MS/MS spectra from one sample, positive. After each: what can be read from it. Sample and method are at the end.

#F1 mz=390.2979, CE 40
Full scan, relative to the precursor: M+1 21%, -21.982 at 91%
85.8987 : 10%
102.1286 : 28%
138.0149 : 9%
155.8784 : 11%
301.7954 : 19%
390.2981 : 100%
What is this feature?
Ion formula C22H41NNaO3+; adduct and structure open. This ion alone may not settle the call. RT 61 s.

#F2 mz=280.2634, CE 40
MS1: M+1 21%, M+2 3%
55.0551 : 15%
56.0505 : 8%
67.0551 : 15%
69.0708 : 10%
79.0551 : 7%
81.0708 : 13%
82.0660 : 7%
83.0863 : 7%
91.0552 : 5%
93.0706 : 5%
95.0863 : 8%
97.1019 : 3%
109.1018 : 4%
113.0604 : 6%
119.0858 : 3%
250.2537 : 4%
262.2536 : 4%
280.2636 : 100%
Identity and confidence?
Tentatively the lipid SPB 18:2;O2 (C18H35NO2, [M+H-H2O]+). RT 62 s.
Assigned peaks: 280.2636 precursor; 262.2536 C18H32N+ loss of H2O; 250.2537 C17H32N+ loss of CH2O; 119.0858 C9H11+; 109.1018 C8H13+; 97.1019 C7H13+; 95.0863 C7H11+; 93.0706 C7H9+; 91.0552 C7H7+; 83.0863 C6H11+; 82.0660 C5H8N+; 81.0708 C6H9+; 79.0551 C6H7+; 69.0708 C5H9+; 67.0551 C5H7+; 56.0505 C3H6N+; 55.0551 C4H7+

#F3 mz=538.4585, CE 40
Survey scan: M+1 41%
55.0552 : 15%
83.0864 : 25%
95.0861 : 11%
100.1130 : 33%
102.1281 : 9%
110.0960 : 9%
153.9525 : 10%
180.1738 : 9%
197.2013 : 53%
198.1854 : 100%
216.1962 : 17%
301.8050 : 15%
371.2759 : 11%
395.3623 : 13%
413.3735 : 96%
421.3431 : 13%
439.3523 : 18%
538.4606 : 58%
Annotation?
By mass alone: 102.1281 C6H16N+, 100.1130 C6H14N+, 95.0861 C7H11+, 83.0864 C6H11+. RT 74 s.

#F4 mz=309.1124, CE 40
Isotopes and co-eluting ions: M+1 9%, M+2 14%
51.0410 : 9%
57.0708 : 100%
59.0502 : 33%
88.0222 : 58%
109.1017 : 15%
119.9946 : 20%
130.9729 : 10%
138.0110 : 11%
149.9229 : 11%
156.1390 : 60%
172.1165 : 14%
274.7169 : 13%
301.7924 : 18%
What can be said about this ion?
By mass alone: 156.1390 C9H18NO+, 109.1017 C8H13+. RT 70 s.

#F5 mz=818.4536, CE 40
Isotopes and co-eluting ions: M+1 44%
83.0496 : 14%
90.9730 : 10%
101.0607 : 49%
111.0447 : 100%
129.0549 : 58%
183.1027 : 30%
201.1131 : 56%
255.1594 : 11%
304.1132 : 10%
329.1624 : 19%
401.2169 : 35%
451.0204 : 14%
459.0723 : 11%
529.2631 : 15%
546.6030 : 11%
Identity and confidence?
Best ion formula, uncertain: C40H68NO16+. RT 67 s.
Assigned peaks: 401.2169 C30H27N+•; 329.1624 C16H25O7+; 304.1132 C23H14N+; 201.1131 C10H17O4+; 183.1027 C10H15O3+; 129.0549 C6H9O3+; 111.0447 C6H7O2+; 101.0607 C5H9O2+; 83.0496 C5H7O+

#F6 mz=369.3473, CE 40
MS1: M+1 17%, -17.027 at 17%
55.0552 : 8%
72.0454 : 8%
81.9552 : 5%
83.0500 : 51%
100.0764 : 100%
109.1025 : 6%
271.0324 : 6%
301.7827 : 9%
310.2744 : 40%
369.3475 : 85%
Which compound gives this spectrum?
By mass alone: 100.0764 C5H10NO+, 83.0500 C5H7O+. RT 63 s.

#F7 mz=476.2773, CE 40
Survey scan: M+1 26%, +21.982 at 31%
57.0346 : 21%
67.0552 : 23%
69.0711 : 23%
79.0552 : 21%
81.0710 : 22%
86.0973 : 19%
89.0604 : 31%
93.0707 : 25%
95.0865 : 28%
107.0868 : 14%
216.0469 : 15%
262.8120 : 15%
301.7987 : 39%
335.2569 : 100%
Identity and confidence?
Ion formula C23H43NO7P+; adduct and structure open. Class: Glycerophospholipids. RT 60 s.
Assigned peaks: 107.0868 C8H11+; 95.0865 C7H11+; 93.0707 C7H9+; 89.0604 C4H9O2+; 86.0973 C5H12N+; 81.0710 C6H9+; 79.0552 C6H7+; 69.0711 C5H9+; 67.0552 C5H7+; 57.0346 C3H5O+

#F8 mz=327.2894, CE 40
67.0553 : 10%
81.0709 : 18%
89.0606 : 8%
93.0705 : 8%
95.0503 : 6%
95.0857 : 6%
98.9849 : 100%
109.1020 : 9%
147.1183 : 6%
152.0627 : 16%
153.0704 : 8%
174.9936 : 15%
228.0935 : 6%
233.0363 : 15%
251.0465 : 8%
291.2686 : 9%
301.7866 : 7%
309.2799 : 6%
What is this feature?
Best ion formula, uncertain: C20H39O3+. Much of the strong signal is not assigned to this ion. The spectrum may be mixed. RT 56 s.

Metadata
Organism: Homo sapiens
Instrument: Thermo Q Exactive HF hybrid Orbitrap
Time: 4 days
Strain: A549
Material: A549 cells
Treatment: mock infection (DMEM only)
Title: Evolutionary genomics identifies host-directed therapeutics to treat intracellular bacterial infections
